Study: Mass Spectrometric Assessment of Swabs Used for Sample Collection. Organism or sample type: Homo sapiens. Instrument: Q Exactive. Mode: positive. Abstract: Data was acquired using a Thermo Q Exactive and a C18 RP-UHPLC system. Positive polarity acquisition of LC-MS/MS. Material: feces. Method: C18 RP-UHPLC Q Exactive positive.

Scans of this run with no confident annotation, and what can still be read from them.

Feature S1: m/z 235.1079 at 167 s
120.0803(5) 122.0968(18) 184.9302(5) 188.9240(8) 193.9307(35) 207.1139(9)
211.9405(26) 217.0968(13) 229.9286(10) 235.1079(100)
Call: The ion is C12H15N2O3+. Another ion of the same compound would help confirm this.

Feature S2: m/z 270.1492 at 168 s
55.0549(5)[C4H7+] 75.9557(3) 83.0491(4)[C5H7O+] 101.0598(15)[C5H9O2+] 140.0328(4) 170.0965(61)[C12H12N+]
254.8864(3) 260.8450(3) 270.1491(100)[C17H20NO2+ precursor]
Call: C17H20NO2+; most likely C17H20NO2 as [M]+. No structure assigned.
Ranked candidates for C17H20NO2 [M]+: 0.09 O=C(O)CCCC[n+]1ccc(Cc2ccccc2)cc1 (in silico); 0.08 O=C(O)CCCC[n+]1cccc(Cc2ccccc2)c1 (in silico); 0.83 other

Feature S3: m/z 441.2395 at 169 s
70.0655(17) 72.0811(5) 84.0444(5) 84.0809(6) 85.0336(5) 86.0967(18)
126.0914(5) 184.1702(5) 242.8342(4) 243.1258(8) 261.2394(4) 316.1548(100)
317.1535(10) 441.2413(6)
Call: Ranked ion formulas (unconfirmed): C25H33N2O5+ 0.18. Fragments with one fitting formula: 86.0967 C5H12N+, 84.0809 C5H10N+, 70.0655 C4H8N+. Possible markers: 86.0967 (leucine or isoleucine immonium), 70.0655 (proline immonium).
